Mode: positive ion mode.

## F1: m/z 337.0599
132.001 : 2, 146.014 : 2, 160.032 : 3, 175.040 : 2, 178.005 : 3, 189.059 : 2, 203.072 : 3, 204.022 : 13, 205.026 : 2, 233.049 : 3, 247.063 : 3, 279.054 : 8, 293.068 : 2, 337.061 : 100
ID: Mass differences fit CO2 to 293.068. Formula candidates: C13H13N4O5S+ (score 0.22, explains 90%). Retention 0.3 min.

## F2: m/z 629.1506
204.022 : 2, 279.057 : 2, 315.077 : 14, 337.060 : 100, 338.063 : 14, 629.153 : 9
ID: Formula candidates: C30H29O15+ (score 0.33, explains 100%). Retention 0.3 min.

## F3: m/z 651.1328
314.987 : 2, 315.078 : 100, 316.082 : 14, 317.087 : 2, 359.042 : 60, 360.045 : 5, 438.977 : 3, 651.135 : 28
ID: Formula candidates: C32H27O15+ (score 0.36, explains 95%); C30H28NaO15+ (score 0.13, explains 100%). Retention 0.3 min.

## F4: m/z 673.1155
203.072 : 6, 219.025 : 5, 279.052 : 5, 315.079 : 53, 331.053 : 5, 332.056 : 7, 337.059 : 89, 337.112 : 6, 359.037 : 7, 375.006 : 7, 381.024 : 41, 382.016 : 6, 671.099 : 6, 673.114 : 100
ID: The ion at 337.059 would be the monomer if this is a proton-bound dimer. Formula candidates: C34H25O15+ (score 0.15, explains 86%). Retention 0.3 min.

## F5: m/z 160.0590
86.058 : 4 "C4H8NO+", 88.039 : 12 "C3H6NO2+", 102.057 : 17 "C4H8NO2+", 114.054 : 10 "C5H8NO2+", 132.064 : 57 "C5H10NO3+", 160.060 : 100 "precursor"
ID: Ion formula probably C6H10NO4+. This scan alone may not settle the call. Retention 0.3 min.
Ranked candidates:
- 2-(2-oxomorpholin-4-yl)acetic acid, O=C(O)CN1CCOC(=O)C1 as [M+H]+: 0.09
- N-(2-hydroxyethyl)iminodiacetic acid, O=C(O)CN(CCO)CC(=O)O as [M+H-H2O]+: 0.06
- none of these: 0.85

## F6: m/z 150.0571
80.988 : 7, 90.037 : 8 "C3H8NS+", 102.054 : 9 "C4H8NO2+", 104.052 : 100 "C4H10NS+", 110.014 : 8, 128.027 : 10, 133.031 : 69 "C5H9O2S+", 150.059 : 81 "precursor"
ID: Likely Methionine, CSCCC(N)C(=O)O (C5H11NO2S, [M+H]+). Retention 0.3 min.
Ranked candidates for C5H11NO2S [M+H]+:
- Methionine, CSCCC(N)C(=O)O: 0.90
- none of these: 0.10

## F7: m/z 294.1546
132.064 : 22 "C5H10NO3+", 160.060 : 100 "C6H10NO4+", 161.065 : 8, 247.091 : 8, 258.127 : 3, 276.145 : 7 "C12H22NO6+"
ID: Ion C12H24NO7+, likely [M+H]+ of C12H23NO7; structure open. Retention 0.4 min.

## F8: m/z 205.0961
118.062 : 3, 130.063 : 3, 144.079 : 3, 146.057 : 23, 147.064 : 5, 159.081 : 4, 188.025 : 2, 188.070 : 100 "C11H10NO2+", 189.070 : 12, 205.096 : 6 "precursor"
ID: Likely Tryptophan, NC(Cc1c[nH]c2ccccc12)C(=O)O (C11H12N2O2, [M+H]+). Class: Indoles and derivatives. This scan alone may not settle the call. Retention 1.3 min.
Ranked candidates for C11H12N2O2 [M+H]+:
- Tryptophan, NC(Cc1c[nH]c2ccccc12)C(=O)O: 0.87
- none of these: 0.13

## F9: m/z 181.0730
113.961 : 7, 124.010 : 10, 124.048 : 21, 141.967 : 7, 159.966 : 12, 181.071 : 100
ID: Ion formula C7H9N4O2+; adduct and structure open. This scan alone may not settle the call. Retention 1.7 min.

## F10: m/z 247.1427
124.090 : 3, 144.078 : 8, 145.994 : 4, 146.057 : 13, 154.016 : 3, 179.856 : 4, 188.070 : 100 "C11H10NO2+", 189.071 : 12, 210.901 : 3
ID: Ion formula C14H19N2O2+; adduct and structure open. This scan alone may not settle the call. Retention 2.0 min.

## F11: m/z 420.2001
133.061 : 1, 167.079 : 1, 171.078 : 1, 199.111 : 2 "C14H15O+", 201.125 : 5 "C14H17O+", 212.093 : 1 "C10H14NO4+", 215.141 : 1, 232.904 : 1, 244.169 : 21 "C16H22NO+", 245.171 : 2, 281.154 : 1, 342.056 : 1, 415.355 : 1, 420.201 : 100 "precursor"
ID: [M+H]+ of C22H29NO7; a weak lead is O=C(O)C1OC(Oc2ccc3c(c2)C24CCCCC2C(C3)NCC4)C(O)C(O)C1O or something close to it. Class: Morphinans. Retention 2.2 min.
Ranked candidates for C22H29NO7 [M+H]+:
- O=C(O)C1OC(Oc2ccc3c(c2)C24CCCCC2C(C3)NCC4)C(O)C(O)C1O: 0.65
- O=C(O)C1OC(Oc2ccc3c(c2)C24CCNC(CC2)CC4CC3)C(O)C(O)C1O: 0.04
- none of these: 0.31

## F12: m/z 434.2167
199.110 : 2 "C14H15O+", 201.125 : 2 "C14H17O+", 258.184 : 26 "C17H24NO+", 259.188 : 6, 260.194 : 1, 434.217 : 100 "precursor"
ID: [M+H]+ of C23H31NO7; a weak lead is dextrorphan O-glucuronide, CN1CCC23CCCCC2C1Cc1ccc(OC2OC(C(=O)O)C(O)C(O)C2O)cc13 or something close to it. Retention 2.2 min.
Ranked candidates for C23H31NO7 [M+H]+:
- dextrorphan O-glucuronide, CN1CCC23CCCCC2C1Cc1ccc(OC2OC(C(=O)O)C(O)C(O)C2O)cc13: 0.68
- C[N+]1(C2OC(C(=O)[O-])C(O)C(O)C2O)CCC23CCCCC2C1Cc1ccc(O)cc13 (in silico): 0.03
- none of these: 0.29

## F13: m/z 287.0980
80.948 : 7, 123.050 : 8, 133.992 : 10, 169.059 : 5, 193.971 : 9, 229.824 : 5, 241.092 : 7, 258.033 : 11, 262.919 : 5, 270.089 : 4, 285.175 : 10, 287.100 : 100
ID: Ion formula probably C13H16N2NaO4+. This scan alone may not settle the call. Retention 2.2 min.

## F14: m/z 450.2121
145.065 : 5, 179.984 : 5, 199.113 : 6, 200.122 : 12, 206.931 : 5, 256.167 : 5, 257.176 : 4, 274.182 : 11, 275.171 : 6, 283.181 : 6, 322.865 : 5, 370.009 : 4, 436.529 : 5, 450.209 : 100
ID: Ion formula probably C23H32NO8+. This scan alone may not settle the call. Retention 2.2 min.

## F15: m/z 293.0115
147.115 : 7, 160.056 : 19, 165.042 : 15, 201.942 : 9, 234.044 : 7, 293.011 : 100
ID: Ion formula C9H10N4NaO2S2+; adduct and structure open. This ion alone may not settle the call. Retention 2.5 min.

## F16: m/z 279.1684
85.932 : 15, 86.095 : 100 "C5H12N+", 87.095 : 15, 120.080 : 41 "C8H10N+", 142.934 : 6, 166.080 : 12, 167.086 : 16 "C13H11+", 190.973 : 9, 208.026 : 7, 222.974 : 14, 223.968 : 7, 234.175 : 10, 250.982 : 6, 279.171 : 38 "precursor"
ID: Ion C15H23N2O3+, likely [M+H]+ of C15H22N2O3; structure open. Retention 2.5 min.
Ranked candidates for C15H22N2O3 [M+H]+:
- H-Leu-Phe-OH, CC(C)CC(N)C(=O)NC(Cc1ccccc1)C(=O)O: 0.13
- none of these: 0.87

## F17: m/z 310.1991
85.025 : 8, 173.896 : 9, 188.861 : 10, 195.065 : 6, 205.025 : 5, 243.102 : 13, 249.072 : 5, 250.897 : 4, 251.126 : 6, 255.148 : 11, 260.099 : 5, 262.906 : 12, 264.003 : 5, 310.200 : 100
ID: Ion formula probably C17H28NO4+. This scan alone may not settle the call. Retention 3.1 min.

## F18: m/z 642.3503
230.159 : 32, 319.240 : 33 "C24H31+", 328.162 : 43 "C12H26NO9+", 338.893 : 30, 355.219 : 51, 404.859 : 48, 430.296 : 66 "C26H40NO4+", 448.284 : 53 "C29H38NO3+", 449.300 : 42, 466.313 : 100 "C26H44NO6+", 467.316 : 37, 530.067 : 31, 580.986 : 30, 596.936 : 34
ID: Ion formula probably C32H52NO12+. This scan alone may not settle the call. Retention 3.2 min.
Ranked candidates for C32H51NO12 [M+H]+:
- CC(CCC(=O)NCC(=O)O)C1CCC2C3C(O)CC4CC(OC5OC(C(=O)O)C(O)C(O)C5O)CCC4(C)C3CC(O)C12C: 0.24
- CC(CCC(=O)NCC(=O)O)C1CCC2C3CCC4CC(OC5OC(C(=O)O)C(O)C(O)C5O)CC(O)C4(C)C3CC(O)C12C: 0.04
- none of these: 0.72

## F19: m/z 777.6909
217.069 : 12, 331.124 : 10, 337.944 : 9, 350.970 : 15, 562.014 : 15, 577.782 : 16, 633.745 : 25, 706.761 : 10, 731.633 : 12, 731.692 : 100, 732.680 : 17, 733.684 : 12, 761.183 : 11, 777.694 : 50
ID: Ion formula probably C47H94NaO6+. This scan alone may not settle the call. Retention 3.4 min.

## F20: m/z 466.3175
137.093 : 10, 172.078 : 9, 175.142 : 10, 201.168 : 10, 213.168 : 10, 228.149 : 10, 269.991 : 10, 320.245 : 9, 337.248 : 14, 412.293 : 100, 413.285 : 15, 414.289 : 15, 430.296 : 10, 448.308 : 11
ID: Ion formula C26H44NO6+; adduct and structure open. Some main peaks are unassigned, so the spectrum may be mixed. Retention 3.4 min.

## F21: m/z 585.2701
174.088 : 2 "C6H12N3O3+", 241.132 : 2, 245.009 : 3, 282.113 : 5 "C17H16NO3+", 285.120 : 18, 286.122 : 4, 287.140 : 7, 299.137 : 15, 300.136 : 4, 436.204 : 3 "C28H26N3O2+", 504.971 : 3, 568.245 : 12 "C33H34N3O6+", 569.249 : 11, 585.270 : 100 "precursor"
ID: Ion formula probably C33H37N4O6+. Retention 3.4 min.
Ranked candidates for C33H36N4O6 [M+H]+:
- C=CC1=C(C)C(=O)NC1=Cc1[nH]c(Cc2[nH]c(C=C3NC(=O)C(C)=C3C=C)c(C)c2CCC(=O)O)c(CCC(=O)O)c1C: 0.12
- C=C=c1c(C)c(O)[nH]c1=Cc1[nH]c(Cc2[nH]c(C=c3[nH]c(O)c(C)c3=C=C)c(CCC(=O)O)c2C)c(C)c1CCC(=O)O: 0.03
- none of these: 0.85

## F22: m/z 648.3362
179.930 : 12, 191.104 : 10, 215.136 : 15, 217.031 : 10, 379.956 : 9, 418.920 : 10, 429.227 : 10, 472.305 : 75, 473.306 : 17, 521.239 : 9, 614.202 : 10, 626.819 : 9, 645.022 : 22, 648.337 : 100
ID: Ion formula probably C32H51NNaO11+. This scan alone may not settle the call. Retention 3.4 min.

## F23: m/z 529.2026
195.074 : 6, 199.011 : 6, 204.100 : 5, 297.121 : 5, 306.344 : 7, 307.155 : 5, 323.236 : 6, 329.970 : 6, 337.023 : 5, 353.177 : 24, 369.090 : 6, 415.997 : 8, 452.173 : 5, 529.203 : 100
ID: Ion formula probably C26H34NaO10+. This scan alone may not settle the call. Retention 3.6 min.

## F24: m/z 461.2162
140.998 : 9, 215.109 : 10 "C14H15O2+", 243.131 : 15, 267.173 : 57 "C19H23O+", 268.173 : 21, 285.185 : 100 "C19H25O2+", 286.187 : 29, 286.319 : 9, 341.128 : 9, 393.898 : 11, 405.153 : 14 "C21H25O8+", 417.232 : 11 "C24H33O6+", 418.982 : 10, 425.219 : 10
ID: Ion formula probably C25H33O8+. This scan alone may not settle the call. Retention 3.6 min.

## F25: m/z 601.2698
80.947 : 6, 218.951 : 6, 253.134 : 6 "C16H17N2O+", 271.149 : 10, 285.120 : 7, 299.138 : 100, 300.147 : 18, 302.152 : 7, 303.133 : 13, 321.127 : 6 "C24H17O+", 387.061 : 6 "C21H11N2O6+", 459.310 : 6, 483.000 : 7, 544.199 : 6
ID: Ion formula probably C33H37N4O7+. This scan alone may not settle the call. Retention 3.6 min.

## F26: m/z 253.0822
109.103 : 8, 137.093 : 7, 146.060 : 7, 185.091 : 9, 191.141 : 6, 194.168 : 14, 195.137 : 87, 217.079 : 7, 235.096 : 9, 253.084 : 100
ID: Ion formula C14H14NaO3+; adduct and structure open. This ion alone may not settle the call. Some main peaks are unassigned, so the spectrum may be mixed. Retention 3.6 min.

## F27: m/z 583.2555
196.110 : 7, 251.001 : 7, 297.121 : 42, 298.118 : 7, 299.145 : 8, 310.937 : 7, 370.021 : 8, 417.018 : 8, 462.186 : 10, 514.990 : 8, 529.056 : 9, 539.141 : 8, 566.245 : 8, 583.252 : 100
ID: Ion formula probably C33H35N4O6+. This scan alone may not settle the call. Retention 3.7 min.

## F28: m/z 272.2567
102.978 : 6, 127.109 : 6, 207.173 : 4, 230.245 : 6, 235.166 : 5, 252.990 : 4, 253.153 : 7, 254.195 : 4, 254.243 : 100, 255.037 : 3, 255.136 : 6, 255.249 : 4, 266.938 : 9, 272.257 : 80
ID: Ion formula probably C16H34NO2+. Retention 3.8 min.

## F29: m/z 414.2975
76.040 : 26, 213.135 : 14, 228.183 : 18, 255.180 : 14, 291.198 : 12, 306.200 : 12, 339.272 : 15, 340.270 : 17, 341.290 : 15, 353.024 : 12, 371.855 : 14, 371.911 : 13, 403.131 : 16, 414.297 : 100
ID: Ion formula C26H40NO3+; adduct and structure open. This scan alone may not settle the call. Retention 3.8 min.

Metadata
Organism: Homo sapiens
MS platform: maXis
Preparation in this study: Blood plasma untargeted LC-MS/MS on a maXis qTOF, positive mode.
Material: blood plasma
Treatment: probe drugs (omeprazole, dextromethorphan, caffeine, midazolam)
Time: 360 min after dosing
Method: LC-MS/MS positive mode maXis
Clinical group: before antibiotics
Dataset: INN - Drug Metabolism Blood
